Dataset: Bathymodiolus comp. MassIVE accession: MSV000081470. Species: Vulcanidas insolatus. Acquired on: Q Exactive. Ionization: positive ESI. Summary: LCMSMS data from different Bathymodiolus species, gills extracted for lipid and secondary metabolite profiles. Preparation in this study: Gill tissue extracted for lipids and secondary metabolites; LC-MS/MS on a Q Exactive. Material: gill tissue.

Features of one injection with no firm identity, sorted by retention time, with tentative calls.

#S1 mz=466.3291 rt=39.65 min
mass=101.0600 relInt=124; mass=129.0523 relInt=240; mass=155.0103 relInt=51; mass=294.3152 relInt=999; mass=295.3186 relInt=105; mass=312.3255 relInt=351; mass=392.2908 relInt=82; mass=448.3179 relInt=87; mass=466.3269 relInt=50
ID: The ion is C23H49NO6P+.

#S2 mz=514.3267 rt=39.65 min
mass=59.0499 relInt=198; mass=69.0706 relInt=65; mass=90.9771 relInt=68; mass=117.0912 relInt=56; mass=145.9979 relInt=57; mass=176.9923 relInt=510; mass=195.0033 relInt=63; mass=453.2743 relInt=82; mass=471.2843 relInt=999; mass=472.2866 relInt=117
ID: Peaks explained: 453.2743 C23H43NaO5P+, 195.0033 C3H9NaO6P+, 176.9923 C3H7NaO5P+, 145.9979 C2H6NNaO3P+, 69.0706 C5H9+, 59.0499 C3H7O+. The ion is C25H50NNaO6P+.

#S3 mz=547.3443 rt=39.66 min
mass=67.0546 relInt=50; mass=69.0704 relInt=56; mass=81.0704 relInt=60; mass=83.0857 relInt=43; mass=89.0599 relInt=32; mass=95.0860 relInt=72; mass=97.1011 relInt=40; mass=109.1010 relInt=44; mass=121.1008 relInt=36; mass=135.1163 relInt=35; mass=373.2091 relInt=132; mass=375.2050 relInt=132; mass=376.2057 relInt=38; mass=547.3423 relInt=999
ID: Low-mass fragments fit 109.1010 C8H13+, 97.1011 C7H13+, 95.0860 C7H11+, 89.0599 C4H9O2+, 83.0857 C6H11+, 81.0704 C6H9+, 69.0704 C5H9+, 67.0546 C5H7+.

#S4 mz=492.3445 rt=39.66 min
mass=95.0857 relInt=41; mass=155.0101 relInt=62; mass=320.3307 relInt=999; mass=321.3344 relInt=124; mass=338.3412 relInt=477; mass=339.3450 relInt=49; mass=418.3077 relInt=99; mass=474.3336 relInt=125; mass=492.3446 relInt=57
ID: The ion is C25H51NO6P+.

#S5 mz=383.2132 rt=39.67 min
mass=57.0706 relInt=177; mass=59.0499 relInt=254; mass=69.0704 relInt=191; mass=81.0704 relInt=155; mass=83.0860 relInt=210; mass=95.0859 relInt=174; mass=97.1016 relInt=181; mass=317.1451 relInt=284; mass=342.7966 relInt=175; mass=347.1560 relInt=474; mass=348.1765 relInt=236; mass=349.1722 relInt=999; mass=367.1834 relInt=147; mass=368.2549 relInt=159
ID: Losses from the precursor: H2O + NH3 to 348.1765. Low-mass fragments fit 97.1016 C7H13+, 95.0859 C7H11+, 83.0860 C6H11+, 81.0704 C6H9+, 69.0704 C5H9+, 59.0499 C3H7O+.

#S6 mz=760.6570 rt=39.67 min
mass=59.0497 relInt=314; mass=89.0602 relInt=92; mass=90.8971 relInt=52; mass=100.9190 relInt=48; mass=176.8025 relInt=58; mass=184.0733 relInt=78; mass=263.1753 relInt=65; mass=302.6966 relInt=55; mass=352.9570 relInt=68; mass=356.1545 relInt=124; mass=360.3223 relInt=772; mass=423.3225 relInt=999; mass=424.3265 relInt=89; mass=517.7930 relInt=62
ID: Low-mass fragments fit 89.0602 C4H9O2+, 59.0497 C3H7O+.

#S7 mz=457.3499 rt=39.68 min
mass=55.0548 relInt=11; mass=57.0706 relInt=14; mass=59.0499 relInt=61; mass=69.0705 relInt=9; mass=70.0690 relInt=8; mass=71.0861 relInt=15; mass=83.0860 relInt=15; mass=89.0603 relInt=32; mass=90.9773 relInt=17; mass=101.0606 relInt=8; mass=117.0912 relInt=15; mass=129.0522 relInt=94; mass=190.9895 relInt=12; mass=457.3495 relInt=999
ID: Low-mass fragments fit 117.0912 C6H13O2+, 89.0603 C4H9O2+, 83.0860 C6H11+, 71.0861 C5H11+, 69.0705 C5H9+, 59.0499 C3H7O+, 57.0706 C4H9+, 55.0548 C4H7+.

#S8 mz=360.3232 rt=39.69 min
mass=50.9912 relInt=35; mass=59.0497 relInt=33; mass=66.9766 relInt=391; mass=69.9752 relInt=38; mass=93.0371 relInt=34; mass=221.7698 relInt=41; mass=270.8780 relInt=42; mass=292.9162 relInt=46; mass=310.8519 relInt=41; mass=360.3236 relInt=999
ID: The ion is C22H43NNaO+. Another ion of the same compound would help confirm this.

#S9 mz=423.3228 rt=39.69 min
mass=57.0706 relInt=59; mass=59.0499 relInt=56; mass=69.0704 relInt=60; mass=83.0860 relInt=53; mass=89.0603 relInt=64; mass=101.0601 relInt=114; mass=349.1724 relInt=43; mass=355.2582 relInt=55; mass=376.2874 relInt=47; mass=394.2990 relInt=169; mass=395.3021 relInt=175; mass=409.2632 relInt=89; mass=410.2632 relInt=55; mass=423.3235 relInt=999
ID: Low-mass fragments fit 101.0601 C5H9O2+, 89.0603 C4H9O2+, 83.0860 C6H11+, 69.0704 C5H9+.

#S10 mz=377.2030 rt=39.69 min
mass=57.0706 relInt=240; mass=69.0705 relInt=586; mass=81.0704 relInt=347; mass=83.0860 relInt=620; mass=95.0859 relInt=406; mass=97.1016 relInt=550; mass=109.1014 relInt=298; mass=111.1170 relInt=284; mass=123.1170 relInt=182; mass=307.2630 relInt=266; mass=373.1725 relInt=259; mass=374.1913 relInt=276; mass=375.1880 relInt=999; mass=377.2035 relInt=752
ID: Low-mass fragments fit 111.1170 C8H15+, 109.1014 C8H13+, 97.1016 C7H13+, 95.0859 C7H11+, 83.0860 C6H11+, 81.0704 C6H9+, 69.0705 C5H9+, 57.0706 C4H9+. Candidate ion formulas, none certain: C15H29N4O7+, score 0.76; C26H30Cl+, score 0.22. Top candidate: [M+H]+ of C15H28N4O7.

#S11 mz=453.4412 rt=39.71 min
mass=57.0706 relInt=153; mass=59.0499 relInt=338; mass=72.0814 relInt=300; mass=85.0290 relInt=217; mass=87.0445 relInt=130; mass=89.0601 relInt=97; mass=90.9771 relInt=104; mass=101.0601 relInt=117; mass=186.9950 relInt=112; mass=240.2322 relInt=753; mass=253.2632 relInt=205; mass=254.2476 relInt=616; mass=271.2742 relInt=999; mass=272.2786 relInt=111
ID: C28H57N2O2+; most likely C28H56N2O2 as [M+H]+. No structure assigned.

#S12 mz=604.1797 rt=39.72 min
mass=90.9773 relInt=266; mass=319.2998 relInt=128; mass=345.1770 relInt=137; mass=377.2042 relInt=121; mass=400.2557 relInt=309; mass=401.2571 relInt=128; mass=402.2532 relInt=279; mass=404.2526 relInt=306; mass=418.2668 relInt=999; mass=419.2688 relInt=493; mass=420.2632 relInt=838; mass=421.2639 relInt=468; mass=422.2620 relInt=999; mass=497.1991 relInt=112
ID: Unassigned.

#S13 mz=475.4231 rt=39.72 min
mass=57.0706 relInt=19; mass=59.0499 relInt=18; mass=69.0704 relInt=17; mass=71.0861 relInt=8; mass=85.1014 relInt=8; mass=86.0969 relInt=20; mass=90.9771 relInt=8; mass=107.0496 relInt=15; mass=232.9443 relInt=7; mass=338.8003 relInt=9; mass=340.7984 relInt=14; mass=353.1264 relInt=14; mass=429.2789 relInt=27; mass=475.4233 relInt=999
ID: C28H56N2NaO2+; most likely C28H56N2O2 as [M+Na]+. No structure assigned. Class: Fatty Acyls. Another ion of the same compound would help confirm this. Estimated probability 0.87.

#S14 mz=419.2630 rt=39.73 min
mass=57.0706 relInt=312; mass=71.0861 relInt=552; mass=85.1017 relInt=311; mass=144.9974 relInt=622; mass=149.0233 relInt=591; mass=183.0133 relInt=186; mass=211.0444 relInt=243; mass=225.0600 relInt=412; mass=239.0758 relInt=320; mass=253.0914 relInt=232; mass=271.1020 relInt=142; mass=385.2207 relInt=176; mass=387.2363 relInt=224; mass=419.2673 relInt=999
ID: Low-mass fragments fit 149.0233 C8H5O3+, 85.1017 C6H13+, 71.0861 C5H11+.

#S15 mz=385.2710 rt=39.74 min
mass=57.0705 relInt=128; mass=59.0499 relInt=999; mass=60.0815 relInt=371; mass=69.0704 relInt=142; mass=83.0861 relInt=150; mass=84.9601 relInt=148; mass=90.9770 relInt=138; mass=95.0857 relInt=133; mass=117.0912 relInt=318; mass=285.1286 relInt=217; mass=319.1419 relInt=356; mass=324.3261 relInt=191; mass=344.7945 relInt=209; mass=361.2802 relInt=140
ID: Low-mass fragments fit 117.0912 C6H13O2+, 95.0857 C7H11+, 83.0861 C6H11+, 69.0704 C5H9+, 60.0815 C3H10N+, 57.0705 C4H9+.
